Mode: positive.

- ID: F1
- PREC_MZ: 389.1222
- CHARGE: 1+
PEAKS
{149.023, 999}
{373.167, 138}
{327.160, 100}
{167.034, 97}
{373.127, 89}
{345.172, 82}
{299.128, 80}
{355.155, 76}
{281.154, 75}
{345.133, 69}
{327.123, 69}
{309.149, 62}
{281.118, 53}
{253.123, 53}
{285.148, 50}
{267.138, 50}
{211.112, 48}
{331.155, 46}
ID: Candidate ion formulas, none certain: C20H21O8+, score 0.16. Observed at 5.3 min.

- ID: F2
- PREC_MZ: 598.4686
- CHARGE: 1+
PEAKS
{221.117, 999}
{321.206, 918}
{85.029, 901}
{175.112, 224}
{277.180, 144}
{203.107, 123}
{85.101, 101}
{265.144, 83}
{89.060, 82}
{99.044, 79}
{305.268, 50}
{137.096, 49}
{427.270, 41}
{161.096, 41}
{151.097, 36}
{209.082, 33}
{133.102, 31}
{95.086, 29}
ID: C34H64NO7+; most likely C34H60O7 as [M+NH4]+. No structure assigned. Observed at 11.9 min.

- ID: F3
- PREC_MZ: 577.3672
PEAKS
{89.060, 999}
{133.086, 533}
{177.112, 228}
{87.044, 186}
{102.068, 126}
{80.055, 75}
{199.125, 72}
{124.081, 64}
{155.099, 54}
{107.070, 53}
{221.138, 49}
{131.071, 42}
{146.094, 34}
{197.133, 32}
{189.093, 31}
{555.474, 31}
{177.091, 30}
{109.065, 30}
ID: Fragments with one fitting formula: 133.086 C6H13O3+, 89.060 C4H9O2+, 87.044 C4H7O2+. Possible markers: 133.086 (polyethylene glycol unit), 89.060 (polyethylene glycol unit). Observed at 5.8 min.

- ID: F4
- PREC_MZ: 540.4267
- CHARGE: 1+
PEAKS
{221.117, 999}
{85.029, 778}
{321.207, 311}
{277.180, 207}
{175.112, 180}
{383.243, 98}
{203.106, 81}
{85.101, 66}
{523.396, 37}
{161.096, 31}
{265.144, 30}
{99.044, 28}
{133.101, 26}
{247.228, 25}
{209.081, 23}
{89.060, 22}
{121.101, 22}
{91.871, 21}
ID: C31H58NO6+; most likely C31H54O6 as [M+NH4]+. No structure assigned. Observed at 11.6 min.

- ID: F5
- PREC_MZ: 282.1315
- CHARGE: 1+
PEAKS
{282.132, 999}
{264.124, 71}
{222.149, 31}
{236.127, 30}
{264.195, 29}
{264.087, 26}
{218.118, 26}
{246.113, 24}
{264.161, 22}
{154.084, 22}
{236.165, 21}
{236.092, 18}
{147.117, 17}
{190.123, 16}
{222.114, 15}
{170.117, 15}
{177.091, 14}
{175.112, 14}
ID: Ion formula C12H21NNaO5+; adduct and structure open. This ion alone may not settle the call. Observed at 3.7 min.

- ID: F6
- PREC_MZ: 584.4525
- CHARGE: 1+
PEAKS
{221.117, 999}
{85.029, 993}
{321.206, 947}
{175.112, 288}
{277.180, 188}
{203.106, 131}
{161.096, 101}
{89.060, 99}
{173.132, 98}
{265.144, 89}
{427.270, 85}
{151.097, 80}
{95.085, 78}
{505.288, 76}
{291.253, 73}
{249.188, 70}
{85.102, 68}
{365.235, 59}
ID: C33H62NO7+; most likely C33H58O7 as [M+NH4]+. No structure assigned. Observed at 11.7 min.

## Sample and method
Source given for the study: environmental samples
Mass spectrometer: Q Exactive
This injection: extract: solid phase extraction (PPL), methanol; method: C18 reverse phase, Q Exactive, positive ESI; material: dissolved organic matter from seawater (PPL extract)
Project: Lab ETNP 2017 and 2018
Tags: DOM, marine metabolomes
